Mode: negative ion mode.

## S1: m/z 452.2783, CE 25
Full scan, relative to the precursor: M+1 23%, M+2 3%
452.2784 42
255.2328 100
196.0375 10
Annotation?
Likely the lipid LPE 16:0 (C21H44NO7P, [M-H]-). Retention 137 s.
Annotated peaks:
- 196.0375 = C5H11NO5P-
- 255.2328 = C16H31O2-
- 452.2784 = C21H43NO7P- (precursor)

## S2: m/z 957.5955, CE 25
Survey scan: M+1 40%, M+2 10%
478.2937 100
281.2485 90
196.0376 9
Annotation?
Tentative composition C46H91N2O14P2-. Retention 138 s.
Annotated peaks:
- 196.0376 = C5H11NO5P-
- 281.2485 = C18H33O2-
- 478.2937 = C23H45NO7P-

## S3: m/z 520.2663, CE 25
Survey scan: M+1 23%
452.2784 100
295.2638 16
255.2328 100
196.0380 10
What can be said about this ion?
Tentatively the lipid LPE 16:0 (C21H44NO7P, [M-H+HCOONa]-). This ion alone may not settle the call. Retention 138 s.
Annotated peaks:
- 255.2328 = C16H31O2-
- 295.2638 = C19H35O2-
- 452.2784 = C21H43NO7P- (loss of CHNaO2)

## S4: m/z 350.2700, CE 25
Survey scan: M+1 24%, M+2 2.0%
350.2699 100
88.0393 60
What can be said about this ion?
Tentative composition C21H36NO3-. Retention 139 s.

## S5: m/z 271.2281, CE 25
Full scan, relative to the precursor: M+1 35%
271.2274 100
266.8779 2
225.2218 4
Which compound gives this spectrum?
The ion is C16H31O3-. This scan alone may not settle the call. Retention 141 s.
Annotated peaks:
- 225.2218 = C15H29O- (loss of CH2O2)
- 271.2274 = C16H31O3- (precursor)

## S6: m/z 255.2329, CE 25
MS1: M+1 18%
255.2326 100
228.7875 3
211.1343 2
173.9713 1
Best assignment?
Tentative composition C16H31O2-. May be an in-source fragment. Retention 142 s.

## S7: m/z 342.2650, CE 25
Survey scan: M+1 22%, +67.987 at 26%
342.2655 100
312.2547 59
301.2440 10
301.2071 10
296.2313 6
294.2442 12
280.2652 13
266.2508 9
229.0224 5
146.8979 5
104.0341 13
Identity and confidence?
Likely Ser-C16:0, CCCCCCCCCCCCCCCC(=O)NC(CO)C(=O)O or a close isomer (C19H37NO4, [M-H]-). Class: Carboxylic acids and derivatives. This scan alone may not settle the call. Retention 142 s.
Ranked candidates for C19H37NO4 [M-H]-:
- Ser-C16:0, CCCCCCCCCCCCCCCC(=O)NC(CO)C(=O)O: 0.81
- none of these: 0.19
Annotated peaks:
- 280.2652 = C18H34NO- (loss of CH2O3)
- 294.2442 = C18H32NO2- (loss of CH4O2)
- 312.2547 = C18H34NO3- (loss of CH2O)
- 342.2655 = C19H36NO4- (precursor)

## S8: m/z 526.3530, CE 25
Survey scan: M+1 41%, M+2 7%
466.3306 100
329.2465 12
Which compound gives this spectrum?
Tentatively the lipid LPC O-16:0 (C24H52NO6P, [M+HCOO]-). This scan alone may not settle the call. Retention 143 s.
Annotated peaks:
- 466.3306 = C23H49NO6P- (loss of C2H4O2)

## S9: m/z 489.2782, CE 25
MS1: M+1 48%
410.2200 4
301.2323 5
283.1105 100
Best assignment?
Tentative composition C28H42O5P-. This scan alone may not settle the call. Retention 144 s.
Annotated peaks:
- 283.1105 = C14H20O4P-

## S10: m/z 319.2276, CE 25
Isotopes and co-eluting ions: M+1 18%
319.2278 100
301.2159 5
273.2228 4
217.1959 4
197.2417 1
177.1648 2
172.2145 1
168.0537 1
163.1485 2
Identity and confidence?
The ion is C20H31O3-. Retention 145 s.
Annotated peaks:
- 163.1485 = C12H19-
- 177.1648 = C13H21-
- 217.1959 = C16H25-
- 273.2228 = C19H29O- (loss of CH2O2)
- 319.2278 = C20H31O3- (precursor)

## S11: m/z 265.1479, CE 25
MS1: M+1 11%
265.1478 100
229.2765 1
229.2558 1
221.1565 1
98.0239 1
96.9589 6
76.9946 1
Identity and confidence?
Likely inorganic or metal-containing ion. This scan alone may not settle the call. Retention 145 s.

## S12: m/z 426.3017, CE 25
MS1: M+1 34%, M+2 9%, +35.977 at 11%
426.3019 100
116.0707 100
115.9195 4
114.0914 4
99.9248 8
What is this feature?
Tentatively the lipid FA 18:1 amide of tyrosine (C27H43NO4, [M-H-H2O]-). This ion alone may not settle the call. Retention 147 s.
Annotated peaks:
- 114.0914 = C6H12NO-
- 116.0707 = C5H10NO2-
- 426.3019 = C27H40NO3- (precursor)

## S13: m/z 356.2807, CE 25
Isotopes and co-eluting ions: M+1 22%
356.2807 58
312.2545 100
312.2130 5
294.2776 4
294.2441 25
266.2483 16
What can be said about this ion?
Tentatively Thr-C16:0, CCCCCCCCCCCCCCCC(=O)NC(C(=O)O)C(C)O or a related isomer (C20H39NO4, [M-H]-). Class: Carboxylic acids and derivatives. Retention 147 s.
Ranked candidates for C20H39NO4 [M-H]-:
- Thr-C16:0, CCCCCCCCCCCCCCCC(=O)NC(C(=O)O)C(C)O: 0.60
- none of these: 0.40
Annotated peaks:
- 266.2483 = C17H32NO- (loss of C3H6O3)
- 294.2441 = C18H32NO2- (loss of C2H6O2)
- 312.2545 = C18H34NO3- (loss of C2H4O)
- 356.2807 = C20H38NO4- (precursor)

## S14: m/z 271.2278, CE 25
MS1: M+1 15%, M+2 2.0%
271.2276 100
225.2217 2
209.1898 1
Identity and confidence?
Tentative composition C16H31O3-. This scan alone may not settle the call. Retention 148 s.
Annotated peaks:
- 225.2217 = C15H29O- (loss of CH2O2)
- 271.2276 = C16H31O3- (precursor)

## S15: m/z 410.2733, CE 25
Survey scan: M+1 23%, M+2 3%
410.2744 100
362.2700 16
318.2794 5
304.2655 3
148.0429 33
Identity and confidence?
Likely the lipid FA 18:2 amide of methionine (C23H41NO3S, [M-H]-). Retention 149 s.
Annotated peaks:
- 148.0429 = C5H10NO2S-
- 318.2794 = C21H36NO- (loss of C2H4O2S)
- 362.2700 = C22H36NO3- (loss of CH4S)
- 410.2744 = C23H40NO3S- (precursor)

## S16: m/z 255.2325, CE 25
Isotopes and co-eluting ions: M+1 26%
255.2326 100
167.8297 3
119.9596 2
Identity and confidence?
Tentative composition C16H31O2-. This scan alone may not settle the call. Retention 151 s.

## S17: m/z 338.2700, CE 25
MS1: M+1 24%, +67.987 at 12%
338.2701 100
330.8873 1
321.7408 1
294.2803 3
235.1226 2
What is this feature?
Ion C20H36NO3-, likely [M-H]- of C20H37NO3; structure open. Retention 151 s.

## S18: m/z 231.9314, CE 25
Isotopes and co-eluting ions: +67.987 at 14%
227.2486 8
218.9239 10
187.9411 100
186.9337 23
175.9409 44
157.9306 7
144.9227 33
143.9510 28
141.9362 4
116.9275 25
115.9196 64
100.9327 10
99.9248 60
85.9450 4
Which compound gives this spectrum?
Likely inorganic or metal-containing ion. Retention 151 s.

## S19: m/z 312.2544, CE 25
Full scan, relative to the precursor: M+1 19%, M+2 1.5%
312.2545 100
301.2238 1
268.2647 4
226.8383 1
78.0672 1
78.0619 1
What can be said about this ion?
Tentatively N-palmitoylglycine, CCCCCCCCCCCCCCCC(=O)NCC(=O)O or a related isomer (C18H35NO3, [M-H]-). Retention 152 s.
Ranked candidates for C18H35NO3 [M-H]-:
- N-palmitoylglycine, CCCCCCCCCCCCCCCC(=O)NCC(=O)O: 0.59
- 3-methyl-2-(tridecanoylamino)butanoic acid, CCCCCCCCCCCCC(=O)NC(C(=O)O)C(C)C (in silico): 0.03
- none of these: 0.38
Annotated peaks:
- 268.2647 = C17H34NO- (loss of CO2)
- 312.2545 = C18H34NO3- (precursor)

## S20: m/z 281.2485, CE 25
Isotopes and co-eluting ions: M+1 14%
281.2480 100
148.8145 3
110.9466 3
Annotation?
The ion is C18H33O2-. May be an in-source fragment. Retention 153 s.

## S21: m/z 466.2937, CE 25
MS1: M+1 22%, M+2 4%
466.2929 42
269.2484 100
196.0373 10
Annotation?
Tentatively the lipid LPE 17:0 (C22H46NO7P, [M-H]-). Retention 154 s.
Annotated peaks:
- 196.0373 = C5H11NO5P-
- 269.2484 = C17H33O2-
- 466.2929 = C22H45NO7P- (precursor)

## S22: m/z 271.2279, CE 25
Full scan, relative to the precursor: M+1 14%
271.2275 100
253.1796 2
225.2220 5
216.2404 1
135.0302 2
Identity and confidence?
The ion is C16H31O3-. Retention 155 s.

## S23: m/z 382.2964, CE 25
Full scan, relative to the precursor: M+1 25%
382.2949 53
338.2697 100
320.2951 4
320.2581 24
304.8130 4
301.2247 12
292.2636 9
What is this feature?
Tentatively the lipid FA 18:1 amide of threonine (C22H41NO4, [M-H]-). Retention 156 s.
Annotated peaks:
- 292.2636 = C19H34NO- (loss of C3H6O3)
- 320.2951 = C21H38NO- (loss of CH2O3)
- 338.2697 = C20H36NO3- (loss of C2H4O)
- 382.2949 = C22H40NO4- (precursor)

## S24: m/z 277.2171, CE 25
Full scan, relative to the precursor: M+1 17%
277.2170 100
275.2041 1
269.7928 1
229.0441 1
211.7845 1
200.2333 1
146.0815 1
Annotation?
Tentative composition C18H29O2-. This scan alone may not settle the call. Retention 156 s.

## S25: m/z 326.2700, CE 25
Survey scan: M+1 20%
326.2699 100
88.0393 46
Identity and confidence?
Tentative composition C19H36NO3-. Retention 156 s.

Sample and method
Species: Mus musculus
MS platform: Thermo Q Exactive Plus Orbitrap
Study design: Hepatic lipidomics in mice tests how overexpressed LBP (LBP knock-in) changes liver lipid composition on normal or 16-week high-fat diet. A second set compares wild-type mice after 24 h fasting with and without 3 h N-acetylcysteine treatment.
Sample: treatment: 24 h fasting, no NAC; genotype: wild type; material: liver; method: negative mode, reversed phase C18; chromatography: Reversed phase; ACQUITY UPLC CSH C18 (100 x 2.1mm,1.7um)
Data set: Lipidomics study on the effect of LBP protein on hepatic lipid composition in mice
